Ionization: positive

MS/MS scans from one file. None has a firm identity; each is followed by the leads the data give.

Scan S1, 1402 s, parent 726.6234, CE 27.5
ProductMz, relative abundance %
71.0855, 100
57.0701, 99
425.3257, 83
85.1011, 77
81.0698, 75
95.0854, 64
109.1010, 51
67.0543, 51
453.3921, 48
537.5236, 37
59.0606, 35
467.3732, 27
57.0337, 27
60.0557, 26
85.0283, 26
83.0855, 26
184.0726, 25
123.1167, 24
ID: Tentative composition C43H84NO7+.
Assigned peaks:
57.0337 C3H5O+
57.0701 C4H9+
67.0543 C5H7+
71.0855 C5H11+
81.0698 C6H9+
83.0855 C6H11+
85.0283 C4H5O2+
85.1011 C6H13+
95.0854 C7H11+
109.1010 C8H13+
425.3257 C25H45O5+
453.3921 C28H53O4+
467.3732 C28H51O5+
537.5236 C35H69O3+ (C8H15NO4 lost)

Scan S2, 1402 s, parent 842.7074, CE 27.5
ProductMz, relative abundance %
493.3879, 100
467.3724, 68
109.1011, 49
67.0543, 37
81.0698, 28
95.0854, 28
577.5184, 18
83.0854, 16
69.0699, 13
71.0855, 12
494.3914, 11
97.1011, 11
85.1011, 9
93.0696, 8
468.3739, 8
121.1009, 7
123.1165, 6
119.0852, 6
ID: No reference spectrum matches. No formula scored well. Fragments with one fitting formula: 119.0852 C9H11+, 109.1011 C8H13+, 97.1011 C7H13+, 95.0854 C7H11+, 93.0696 C7H9+, 85.1011 C6H13+, 83.0854 C6H11+, 81.0698 C6H9+, 71.0855 C5H11+, 69.0699 C5H9+, 67.0543 C5H7+.

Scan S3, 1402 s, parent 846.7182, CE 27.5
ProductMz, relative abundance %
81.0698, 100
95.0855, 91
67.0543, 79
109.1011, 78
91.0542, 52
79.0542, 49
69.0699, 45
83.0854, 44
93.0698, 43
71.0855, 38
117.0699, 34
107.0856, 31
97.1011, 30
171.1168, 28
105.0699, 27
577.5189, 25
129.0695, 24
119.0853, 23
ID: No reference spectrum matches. No formula scored well. Fragments with one fitting formula: 171.1168 C13H15+, 129.0695 C10H9+, 119.0853 C9H11+, 117.0699 C9H9+, 109.1011 C8H13+, 107.0856 C8H11+, 105.0699 C8H9+, 97.1011 C7H13+, 95.0855 C7H11+, 93.0698 C7H9+, 91.0542 C7H7+, 83.0854 C6H11+, 81.0698 C6H9+, 79.0542 C6H7+, 71.0855 C5H11+, 69.0699 C5H9+, 67.0543 C5H7+. Possible markers: 91.0542 (benzyl or tropylium).

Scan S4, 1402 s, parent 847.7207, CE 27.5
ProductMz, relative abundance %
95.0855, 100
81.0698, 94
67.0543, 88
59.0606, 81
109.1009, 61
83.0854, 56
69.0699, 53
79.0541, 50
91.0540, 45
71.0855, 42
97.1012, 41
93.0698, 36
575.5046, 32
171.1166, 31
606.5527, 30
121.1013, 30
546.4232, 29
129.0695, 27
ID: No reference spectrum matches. No formula scored well. Fragments with one fitting formula: 171.1166 C13H15+, 129.0695 C10H9+, 109.1009 C8H13+, 97.1012 C7H13+, 95.0855 C7H11+, 93.0698 C7H9+, 91.0540 C7H7+, 83.0854 C6H11+, 81.0698 C6H9+, 79.0541 C6H7+, 71.0855 C5H11+, 69.0699 C5H9+, 67.0543 C5H7+, 59.0606 C2H7N2+. Possible markers: 91.0540 (benzyl or tropylium).

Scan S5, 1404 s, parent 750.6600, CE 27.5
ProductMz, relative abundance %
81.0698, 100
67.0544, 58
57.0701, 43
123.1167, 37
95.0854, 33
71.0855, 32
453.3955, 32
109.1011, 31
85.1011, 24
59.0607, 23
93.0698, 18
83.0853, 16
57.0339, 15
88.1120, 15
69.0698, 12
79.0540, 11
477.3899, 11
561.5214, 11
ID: Likely formula C46H84O6 ([M+NH4]+, ion C46H88NO6+). Likely class: Glycerolipids. (p = 0.97).
Assigned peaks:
57.0339 C3H5O+
57.0701 C4H9+
67.0544 C5H7+
69.0698 C5H9+
71.0855 C5H11+
79.0540 C6H7+
81.0698 C6H9+
83.0853 C6H11+
85.1011 C6H13+
93.0698 C7H9+
95.0854 C7H11+
109.1011 C8H13+

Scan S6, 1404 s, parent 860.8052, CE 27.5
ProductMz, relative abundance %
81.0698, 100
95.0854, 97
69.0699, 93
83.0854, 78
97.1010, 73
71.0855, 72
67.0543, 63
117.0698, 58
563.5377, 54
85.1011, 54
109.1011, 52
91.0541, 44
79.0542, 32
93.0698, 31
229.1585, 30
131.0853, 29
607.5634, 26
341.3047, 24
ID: Likely formula C55H102O5 ([M+NH4]+, ion C55H106NO5+). (p = 0.77).
Assigned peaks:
67.0543 C5H7+
69.0699 C5H9+
71.0855 C5H11+
79.0542 C6H7+
81.0698 C6H9+
83.0854 C6H11+
85.1011 C6H13+
91.0541 C7H7+
93.0698 C7H9+
95.0854 C7H11+
97.1010 C7H13+
109.1011 C8H13+
117.0698 C9H9+
131.0853 C10H11+
229.1585 C16H21O+
341.3047 C21H41O3+
563.5377 C37H71O3+
607.5634 C39H75O4+

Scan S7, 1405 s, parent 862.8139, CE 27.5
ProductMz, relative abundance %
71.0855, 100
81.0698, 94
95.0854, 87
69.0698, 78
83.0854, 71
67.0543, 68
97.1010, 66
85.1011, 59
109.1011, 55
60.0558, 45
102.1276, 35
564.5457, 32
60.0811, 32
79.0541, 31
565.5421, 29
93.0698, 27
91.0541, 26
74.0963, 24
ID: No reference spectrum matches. No formula scored well. Fragments with one fitting formula: 109.1011 C8H13+, 102.1276 C6H16N+, 97.1010 C7H13+, 95.0854 C7H11+, 93.0698 C7H9+, 91.0541 C7H7+, 85.1011 C6H13+, 83.0854 C6H11+, 81.0698 C6H9+, 79.0541 C6H7+, 74.0963 C4H12N+, 71.0855 C5H11+, 69.0698 C5H9+, 67.0543 C5H7+, 60.0811 C3H10N+. Possible markers: 91.0541 (benzyl or tropylium).

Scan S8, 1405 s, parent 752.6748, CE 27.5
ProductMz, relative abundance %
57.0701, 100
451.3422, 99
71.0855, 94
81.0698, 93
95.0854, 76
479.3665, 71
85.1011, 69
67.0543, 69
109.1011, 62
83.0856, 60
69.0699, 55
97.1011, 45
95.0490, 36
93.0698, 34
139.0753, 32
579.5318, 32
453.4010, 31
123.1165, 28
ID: Tentative composition C46H90NO6+.
Assigned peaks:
57.0701 C4H9+
67.0543 C5H7+
69.0699 C5H9+
71.0855 C5H11+
81.0698 C6H9+
83.0856 C6H11+
85.1011 C6H13+
93.0698 C7H9+
95.0490 C6H7O+
95.0854 C7H11+
97.1011 C7H13+
109.1011 C8H13+
139.0753 C8H11O2+

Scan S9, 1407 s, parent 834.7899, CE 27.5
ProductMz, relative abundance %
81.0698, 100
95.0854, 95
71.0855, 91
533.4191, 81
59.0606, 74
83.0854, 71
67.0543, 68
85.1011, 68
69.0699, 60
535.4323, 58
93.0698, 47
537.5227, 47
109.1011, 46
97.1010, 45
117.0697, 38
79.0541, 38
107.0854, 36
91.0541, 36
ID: Tentative composition C53H104NO5+.
Assigned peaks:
67.0543 C5H7+
69.0699 C5H9+
71.0855 C5H11+
79.0541 C6H7+
81.0698 C6H9+
83.0854 C6H11+
85.1011 C6H13+
91.0541 C7H7+
93.0698 C7H9+
95.0854 C7H11+
97.1010 C7H13+
107.0854 C8H11+
109.1011 C8H13+
117.0697 C9H9+
537.5227 C35H69O3+

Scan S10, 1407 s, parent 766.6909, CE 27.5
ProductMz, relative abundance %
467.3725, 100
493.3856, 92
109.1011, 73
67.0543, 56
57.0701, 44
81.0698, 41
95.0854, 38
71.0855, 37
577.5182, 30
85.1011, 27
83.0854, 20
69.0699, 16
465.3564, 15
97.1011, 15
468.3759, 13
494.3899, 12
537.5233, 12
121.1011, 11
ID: Likely formula C47H88O6 ([M+NH4]+, ion C47H92NO6+). Likely class: Glycerolipids. (p = 0.90).
Assigned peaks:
57.0701 C4H9+
67.0543 C5H7+
69.0699 C5H9+
71.0855 C5H11+
81.0698 C6H9+
83.0854 C6H11+
85.1011 C6H13+
95.0854 C7H11+
97.1011 C7H13+
109.1011 C8H13+
467.3725 C28H51O5+
537.5233 C35H69O3+
577.5182 C37H69O4+ (C10H23NO2 lost)

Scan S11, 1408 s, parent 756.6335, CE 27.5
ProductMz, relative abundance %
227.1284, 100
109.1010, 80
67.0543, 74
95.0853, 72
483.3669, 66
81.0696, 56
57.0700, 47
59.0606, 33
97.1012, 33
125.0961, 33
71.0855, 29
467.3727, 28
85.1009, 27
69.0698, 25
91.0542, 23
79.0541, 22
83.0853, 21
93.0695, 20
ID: Likely formula C44H82O8 ([M+NH4]+, ion C44H86NO8+). Likely class: Glycerolipids. (p = 0.93).
Assigned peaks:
57.0700 C4H9+
67.0543 C5H7+
69.0698 C5H9+
71.0855 C5H11+
79.0541 C6H7+
81.0696 C6H9+
83.0853 C6H11+
85.1009 C6H13+
91.0542 C7H7+
93.0695 C7H9+
95.0853 C7H11+
97.1012 C7H13+
109.1010 C8H13+
125.0961 C8H13O+
227.1284 C12H19O4+
467.3727 C28H51O5+
483.3669 C28H51O6+
Possible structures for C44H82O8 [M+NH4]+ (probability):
CCCCCCCCCCCCCCCC(=O)OCC(COC(=O)CCCCCCCCCCCCCCC)OC(=O)CC(C)CCC(C)C(=O)O: 0.05
other: 0.95

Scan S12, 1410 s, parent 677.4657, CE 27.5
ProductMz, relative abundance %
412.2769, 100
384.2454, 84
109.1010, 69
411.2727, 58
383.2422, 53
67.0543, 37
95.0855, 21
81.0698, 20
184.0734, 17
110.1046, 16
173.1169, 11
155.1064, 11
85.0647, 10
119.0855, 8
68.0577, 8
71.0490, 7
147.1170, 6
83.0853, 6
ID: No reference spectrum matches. No formula scored well. Fragments with one fitting formula: 173.1169 C9H17O3+, 155.1064 C9H15O2+, 147.1170 C11H15+, 119.0855 C9H11+, 109.1010 C8H13+, 95.0855 C7H11+, 85.0647 C5H9O+, 83.0853 C6H11+, 81.0698 C6H9+, 71.0490 C4H7O+, 67.0543 C5H7+.

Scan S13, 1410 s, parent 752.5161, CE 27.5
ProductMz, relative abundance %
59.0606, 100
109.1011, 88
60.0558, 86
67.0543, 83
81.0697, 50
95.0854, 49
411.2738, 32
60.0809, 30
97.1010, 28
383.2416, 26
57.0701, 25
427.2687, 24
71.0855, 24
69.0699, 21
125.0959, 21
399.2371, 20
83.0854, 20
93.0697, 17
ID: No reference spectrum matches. Formula candidates: C39H70N5O9+ (score 0.50, explains 100%). The first would be C39H69N5O9 as [M+H]+. Under C39H70N5O9+: fragment formulas: 427.2687 C23H39O7+, 399.2371 C21H35O7+, 383.2416 C21H35O6+, 125.0959 C8H13O+, 109.1011 C8H13+, 97.1010 C7H13+, 95.0854 C7H11+, 93.0697 C7H9+, 83.0854 C6H11+, 81.0697 C6H9+, 71.0855 C5H11+, 69.0699 C5H9+, 67.0543 C5H7+, 60.0809 C3H10N+, 59.0606 C2H7N2+, 57.0701 C4H9+.

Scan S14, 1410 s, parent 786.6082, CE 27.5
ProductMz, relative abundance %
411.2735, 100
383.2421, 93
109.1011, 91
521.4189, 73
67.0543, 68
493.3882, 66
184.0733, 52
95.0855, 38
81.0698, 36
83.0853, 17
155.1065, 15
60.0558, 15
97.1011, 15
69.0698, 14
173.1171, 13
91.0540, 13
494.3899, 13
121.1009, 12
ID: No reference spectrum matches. No formula scored well. Fragments with one fitting formula: 173.1171 C9H17O3+, 155.1065 C9H15O2+, 109.1011 C8H13+, 97.1011 C7H13+, 95.0855 C7H11+, 91.0540 C7H7+, 83.0853 C6H11+, 81.0698 C6H9+, 69.0698 C5H9+, 67.0543 C5H7+.

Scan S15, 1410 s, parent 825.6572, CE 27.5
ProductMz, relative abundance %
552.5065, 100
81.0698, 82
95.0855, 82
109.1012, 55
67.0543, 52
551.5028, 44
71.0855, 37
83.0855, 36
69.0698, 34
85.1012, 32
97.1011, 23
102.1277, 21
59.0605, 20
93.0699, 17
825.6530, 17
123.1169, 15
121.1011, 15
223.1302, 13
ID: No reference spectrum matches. No formula scored well. Fragments with one fitting formula: 109.1012 C8H13+, 102.1277 C6H16N+, 97.1011 C7H13+, 95.0855 C7H11+, 93.0699 C7H9+, 85.1012 C6H13+, 83.0855 C6H11+, 81.0698 C6H9+, 71.0855 C5H11+, 69.0698 C5H9+, 67.0543 C5H7+, 59.0605 C2H7N2+.
